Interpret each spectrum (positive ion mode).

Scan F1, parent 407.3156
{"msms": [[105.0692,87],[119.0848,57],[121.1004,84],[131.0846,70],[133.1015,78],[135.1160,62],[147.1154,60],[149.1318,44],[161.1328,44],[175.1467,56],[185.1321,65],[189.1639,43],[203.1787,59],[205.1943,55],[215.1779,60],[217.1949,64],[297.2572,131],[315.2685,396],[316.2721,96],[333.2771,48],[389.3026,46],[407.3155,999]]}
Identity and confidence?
C25H43O4+; most likely C25H42O4 as [M+H]+. No structure assigned. Confidence 0.97. RT 568 s.
Fragment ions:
- 407.3155: C25H43O4+ (precursor)
- 389.3026: C25H41O3+ loss of H2O
- 333.2771: C22H37O2+ loss of C3H6O2
- 315.2685: C22H35O+ loss of C3H8O3
- 297.2572: C22H33+
- 217.1949: C16H25+
- 215.1779: C16H23+
- 205.1943: C15H25+
- 203.1787: C15H23+
- 189.1639: C14H21+
- 185.1321: C14H17+
- 161.1328: C12H17+
- 149.1318: C11H17+
- 135.1160: C10H15+
- 133.1015: C10H13+
- 131.0846: C10H11+
- 121.1004: C9H13+
- 119.0848: C9H11+
- 105.0692: C8H9+

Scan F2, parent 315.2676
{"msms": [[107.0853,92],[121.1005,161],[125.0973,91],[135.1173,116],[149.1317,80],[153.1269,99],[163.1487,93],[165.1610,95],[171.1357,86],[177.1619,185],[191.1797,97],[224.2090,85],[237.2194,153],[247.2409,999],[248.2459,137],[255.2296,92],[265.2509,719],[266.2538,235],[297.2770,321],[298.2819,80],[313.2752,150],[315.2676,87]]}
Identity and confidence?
Precursor loses C6H6 to 237.2194. Small ions: 163.1487 C12H19+, 149.1317 C11H17+, 135.1173 C10H15+, 121.1005 C9H13+, 107.0853 C8H11+. No confident formula. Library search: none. RT 569 s.

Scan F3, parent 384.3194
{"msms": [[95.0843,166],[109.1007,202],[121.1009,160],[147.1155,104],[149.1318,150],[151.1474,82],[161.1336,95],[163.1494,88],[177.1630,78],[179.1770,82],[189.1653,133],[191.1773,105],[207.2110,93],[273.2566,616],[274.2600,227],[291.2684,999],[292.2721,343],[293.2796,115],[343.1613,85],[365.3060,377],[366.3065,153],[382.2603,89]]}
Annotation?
Small ions: 151.1474 C11H19+, 149.1318 C11H17+, 121.1009 C9H13+, 109.1007 C8H13+. No confident formula. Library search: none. RT 583 s.

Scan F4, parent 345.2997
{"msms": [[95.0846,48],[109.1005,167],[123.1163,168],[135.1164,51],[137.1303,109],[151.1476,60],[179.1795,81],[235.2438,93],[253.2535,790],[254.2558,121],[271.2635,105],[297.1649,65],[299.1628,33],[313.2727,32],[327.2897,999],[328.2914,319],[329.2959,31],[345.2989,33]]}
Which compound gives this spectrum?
Likely the lipid MG 17:0 (C20H40O4, [M+H]+). Confidence 0.73. RT 587 s.
Fragment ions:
- 345.2989: C20H41O4+ (precursor)
- 327.2897: C20H39O3+ loss of H2O
- 271.2635: C17H35O2+ loss of C3H6O2
- 253.2535: C17H33O+ loss of C3H8O3
- 179.1795: C13H23+
- 151.1476: C11H19+
- 135.1164: C10H15+
- 123.1163: C9H15+
- 109.1005: C8H13+
- 95.0846: C7H11+

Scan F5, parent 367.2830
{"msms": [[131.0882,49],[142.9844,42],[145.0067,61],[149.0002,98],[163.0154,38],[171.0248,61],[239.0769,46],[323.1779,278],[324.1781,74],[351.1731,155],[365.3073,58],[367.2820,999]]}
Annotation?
Composition C20H40NaO4+; not identified further. Another ion of the same compound would help confirm this. RT 587 s.

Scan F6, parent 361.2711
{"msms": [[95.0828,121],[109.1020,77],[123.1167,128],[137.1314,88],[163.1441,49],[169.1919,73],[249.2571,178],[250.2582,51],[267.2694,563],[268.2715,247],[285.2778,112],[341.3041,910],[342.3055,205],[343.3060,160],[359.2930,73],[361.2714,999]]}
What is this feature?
Small ions: 137.1314 C10H17+, 123.1167 C9H15+, 109.1020 C8H13+. No confident formula. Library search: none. RT 613 s.

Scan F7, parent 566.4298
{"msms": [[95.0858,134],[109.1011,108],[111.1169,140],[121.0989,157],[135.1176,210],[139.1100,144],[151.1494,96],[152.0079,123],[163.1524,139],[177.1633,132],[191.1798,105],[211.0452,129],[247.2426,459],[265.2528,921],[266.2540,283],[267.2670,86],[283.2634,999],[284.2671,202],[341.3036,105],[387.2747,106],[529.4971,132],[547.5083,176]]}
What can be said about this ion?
Small ions: 135.1176 C10H15+, 111.1169 C8H15+, 109.1011 C8H13+, 95.0858 C7H11+. No confident formula. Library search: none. RT 617 s.

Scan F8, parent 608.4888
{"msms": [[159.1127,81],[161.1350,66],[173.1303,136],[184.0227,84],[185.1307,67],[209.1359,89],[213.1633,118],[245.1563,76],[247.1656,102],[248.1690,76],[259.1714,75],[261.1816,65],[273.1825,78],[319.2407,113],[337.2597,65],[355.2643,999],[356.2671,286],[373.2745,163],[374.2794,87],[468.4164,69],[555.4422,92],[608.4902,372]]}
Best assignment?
Composition C36H66NO6+; not identified further. Some main peaks are unassigned, so the spectrum may be mixed. RT 639 s.

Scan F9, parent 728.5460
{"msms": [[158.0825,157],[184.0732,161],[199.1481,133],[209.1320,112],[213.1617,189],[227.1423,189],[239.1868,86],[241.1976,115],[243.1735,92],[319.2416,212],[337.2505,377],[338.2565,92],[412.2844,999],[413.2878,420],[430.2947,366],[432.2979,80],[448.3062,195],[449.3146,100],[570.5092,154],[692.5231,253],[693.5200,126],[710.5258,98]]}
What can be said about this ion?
C44H74NO7+; most likely C44H73NO7 as [M+H]+. No structure assigned. Class: Steroids and steroid derivatives. Confidence 0.86. RT 660 s.
Fragment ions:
- 692.5231: C44H70NO5+ loss of 2 H2O
- 570.5092: C34H68NO5+
- 449.3146: C26H43NO5+•
- 448.3062: C26H42NO5+
- 430.2947: C26H40NO4+
- 412.2844: C26H38NO3+
- 337.2505: C24H33O+
- 319.2416: C24H31+
- 243.1735: C17H23O+
- 227.1423: C16H19O+
- 209.1320: C16H17+
- 199.1481: C15H19+
- 184.0732: C9H12O4+•
Ranked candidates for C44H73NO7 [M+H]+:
- CCCCCC=CCC=CCCCCCCCC(=O)OC1CCC2(C)C(C1)CC(O)C1C2CC(O)C2(C)C(C(C)CCC(=O)NCC(=O)O)CCC12: 59%
- CCCCCCC(O)CC=CCCCCCCCC(=O)OC1CCC2(C)C(CCC3C2CC(=O)C2(C)C(C(C)CCC(=O)NCC(=O)O)CCC32)C1 (in silico): 3%
- something else: 38%

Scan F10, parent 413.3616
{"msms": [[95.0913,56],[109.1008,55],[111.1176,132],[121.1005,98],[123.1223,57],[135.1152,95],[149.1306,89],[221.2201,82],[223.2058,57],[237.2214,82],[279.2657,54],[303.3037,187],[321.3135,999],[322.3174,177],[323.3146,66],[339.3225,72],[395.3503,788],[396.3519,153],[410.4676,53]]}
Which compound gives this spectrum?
Likely the lipid MG 22:1 (C25H48O4, [M+H]+). Confidence 0.73. RT 674 s.
Fragment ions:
- 395.3503: C25H47O3+ loss of H2O
- 321.3135: C22H41O+ loss of C3H8O3
- 303.3037: C22H39+
- 237.2214: C16H29O+
- 223.2058: C15H27O+
- 121.1005: C9H13+
- 111.1176: C8H15+
- 109.1008: C8H13+

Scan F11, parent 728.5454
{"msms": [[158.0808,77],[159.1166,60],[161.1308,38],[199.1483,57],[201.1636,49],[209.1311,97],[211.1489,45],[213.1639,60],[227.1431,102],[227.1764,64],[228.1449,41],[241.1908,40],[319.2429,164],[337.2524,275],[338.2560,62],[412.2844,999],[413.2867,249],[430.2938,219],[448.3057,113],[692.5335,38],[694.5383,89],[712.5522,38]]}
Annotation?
[M+H]+ of C44H73NO7; a weak lead is CCCCCC=CCC=CCCCCCCCC(=O)OC1CCC2(C)C(C1)CC(O)C1C2CC(O)C2(C)C(C(C)CCC(=O)NCC(=O)O)CCC12 or something close to it. Class: Steroids and steroid derivatives. Confidence 0.51. RT 691 s.
Fragment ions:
- 448.3057: C26H42NO5+
- 430.2938: C26H40NO4+
- 412.2844: C26H38NO3+
- 337.2524: C24H33O+
- 319.2429: C24H31+
- 227.1431: C16H19O+
- 213.1639: C16H21+
- 211.1489: C16H19+
- 209.1311: C16H17+
- 201.1636: C15H21+
- 199.1483: C15H19+
- 159.1166: C12H15+
- 158.0808: C7H12NO3+
Ranked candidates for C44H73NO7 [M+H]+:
- CCCCCC=CCC=CCCCCCCCC(=O)OC1CCC2(C)C(C1)CC(O)C1C2CC(O)C2(C)C(C(C)CCC(=O)NCC(=O)O)CCC12: 38%
- CCCCCCC(O)CC=CCCCCCCCC(=O)OC1CCC2(C)C(CCC3C2CC(=O)C2(C)C(C(C)CCC(=O)NCC(=O)O)CCC32)C1 (in silico): 3%
- something else: 59%

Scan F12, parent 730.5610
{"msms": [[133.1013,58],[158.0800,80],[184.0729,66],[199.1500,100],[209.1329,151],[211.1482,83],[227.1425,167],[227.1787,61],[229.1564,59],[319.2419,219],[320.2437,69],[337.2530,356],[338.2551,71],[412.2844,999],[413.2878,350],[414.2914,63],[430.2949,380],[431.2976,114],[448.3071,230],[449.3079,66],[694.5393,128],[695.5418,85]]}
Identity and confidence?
C44H76NO7+; most likely C44H75NO7 as [M+H]+. No structure assigned. Confidence 0.89. RT 692 s.
Fragment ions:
- 694.5393: C44H72NO5+ loss of 2 H2O
- 448.3071: C26H42NO5+
- 430.2949: C26H40NO4+
- 412.2844: C26H38NO3+
- 337.2530: C24H33O+
- 319.2419: C24H31+
- 227.1787: C17H23+
- 227.1425: C16H19O+
- 211.1482: C16H19+
- 209.1329: C16H17+
- 158.0800: C7H12NO3+
- 133.1013: C10H13+
Ranked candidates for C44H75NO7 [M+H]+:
- CCCCCCCCC=CCCCCCCCC(=O)OC1CCC2(C)C(C1)CC(O)C1C2CC(O)C2(C)C(C(C)CCC(=O)NCC(=O)O)CCC12 (in silico): 18%
- CCCCCCCCC=CCCCCCCCC(=O)OC1CC2C(C(O)CC3CC(O)CCC32C)C2CCC(C(C)CCC(=O)NCC(=O)O)C12C (in silico): 4%
- something else: 78%

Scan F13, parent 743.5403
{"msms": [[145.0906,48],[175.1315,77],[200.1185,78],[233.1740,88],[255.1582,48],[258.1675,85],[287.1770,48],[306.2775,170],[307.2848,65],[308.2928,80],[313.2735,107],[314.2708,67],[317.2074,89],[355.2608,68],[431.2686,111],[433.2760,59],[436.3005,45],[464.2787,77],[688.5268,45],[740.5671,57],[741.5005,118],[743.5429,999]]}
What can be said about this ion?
Ion formula probably C43H76NaO8+. Another ion of the same compound would help confirm this. RT 702 s.

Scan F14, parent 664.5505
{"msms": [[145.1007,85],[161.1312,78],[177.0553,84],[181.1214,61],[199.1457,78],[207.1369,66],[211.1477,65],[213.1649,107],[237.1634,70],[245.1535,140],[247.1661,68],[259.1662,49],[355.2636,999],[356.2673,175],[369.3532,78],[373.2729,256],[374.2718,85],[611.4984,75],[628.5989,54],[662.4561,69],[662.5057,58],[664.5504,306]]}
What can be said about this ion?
Ion formula probably C40H74NO6+. Class: Steroids and steroid derivatives. Confidence 0.66. RT 724 s.
Fragment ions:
- 664.5504: C40H74NO6+ (precursor)
- 369.3532: C27H45+
- 355.2636: C24H35O2+
- 245.1535: C16H21O2+
- 237.1634: C18H21+
- 211.1477: C16H19+
- 207.1369: C13H19O2+
- 181.1214: C11H17O2+
- 177.0553: C10H9O3+
- 145.1007: C11H13+
Ranked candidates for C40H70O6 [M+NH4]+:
- CCCCCCCCCCCCCCCC(=O)OC1CCC2(C)C(C1)CC(O)C1C2CC(O)C2(C)C(C(C)CCC(=O)O)CCC12: 40%
- something else: 60%

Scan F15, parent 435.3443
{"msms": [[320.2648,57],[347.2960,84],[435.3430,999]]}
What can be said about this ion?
C25H48NaO4+; most likely C25H48O4 as [M+Na]+. No structure assigned. Class: Fatty Acyls. Another ion of the same compound would help confirm this. Confidence 0.85. RT 726 s.
Fragment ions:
- 435.3430: C25H48NaO4+ (precursor)
- 347.2960: C23H39O2+ loss of C2H9NaO2

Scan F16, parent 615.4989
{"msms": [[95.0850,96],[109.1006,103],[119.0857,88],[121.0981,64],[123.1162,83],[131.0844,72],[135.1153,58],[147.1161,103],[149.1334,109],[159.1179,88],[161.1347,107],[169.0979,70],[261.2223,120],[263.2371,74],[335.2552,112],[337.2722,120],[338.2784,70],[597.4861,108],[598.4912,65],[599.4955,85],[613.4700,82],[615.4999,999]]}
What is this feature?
Ion formula probably C39H67O5+. RT 731 s.

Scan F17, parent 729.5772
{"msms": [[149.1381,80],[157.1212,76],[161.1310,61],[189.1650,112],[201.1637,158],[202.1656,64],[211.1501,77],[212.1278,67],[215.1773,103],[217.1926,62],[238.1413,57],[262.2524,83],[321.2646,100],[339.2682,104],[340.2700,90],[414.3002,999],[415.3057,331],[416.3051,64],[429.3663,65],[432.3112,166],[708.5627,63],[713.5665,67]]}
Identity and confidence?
Ion formula probably C44H77N2O6+. Another ion of the same compound would help confirm this. Confidence 0.61. RT 739 s.
Fragment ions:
- 432.3112: C26H42NO4+
- 429.3663: C24H49N2O4+
- 414.3002: C26H40NO3+
- 339.2682: C24H35O+
- 321.2646: C17H37O5+
- 262.2524: C18H32N+
- 212.1278: C11H18NO3+
- 201.1637: C15H21+
- 157.1212: C9H17O2+

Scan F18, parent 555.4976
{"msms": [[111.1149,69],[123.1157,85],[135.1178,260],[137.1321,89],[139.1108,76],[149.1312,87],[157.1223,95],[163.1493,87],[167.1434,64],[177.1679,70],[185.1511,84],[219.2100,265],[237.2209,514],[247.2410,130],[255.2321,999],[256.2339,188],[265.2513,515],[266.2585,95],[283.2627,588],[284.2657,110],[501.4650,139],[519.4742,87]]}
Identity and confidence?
[M+H]+ of C34H66O5; a weak lead is 11-(11-hydroxyhexadecanoyloxy)octadecanoic acid, CCCCCCCC(CCCCCCCCCC(=O)O)OC(=O)CCCCCCCCCC(O)CCCCC or something close to it. Confidence 0.52. RT 740 s.
Fragment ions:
- 519.4742: C34H63O3+ loss of 2 H2O
- 501.4650: C34H61O2+ loss of 3 H2O
- 283.2627: C18H35O2+
- 265.2513: C18H33O+
- 255.2321: C16H31O2+
- 247.2410: C18H31+
- 237.2209: C16H29O+
- 219.2100: C16H27+
- 167.1434: C11H19O+
- 157.1223: C9H17O2+
- 139.1108: C9H15O+
- 137.1321: C10H17+
- 123.1157: C9H15+

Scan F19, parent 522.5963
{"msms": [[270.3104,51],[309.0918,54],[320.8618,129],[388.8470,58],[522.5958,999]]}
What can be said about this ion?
Ion formula probably C36H76N+. RT 816 s.

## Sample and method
Organism or sample type: Homo sapiens
Instrument: maXis
Study design: Fecal samples from people with cystic fibrosis were profiled by LC-MS for GNPS analysis.
This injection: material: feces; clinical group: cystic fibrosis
Project: CF Fecal study
Repository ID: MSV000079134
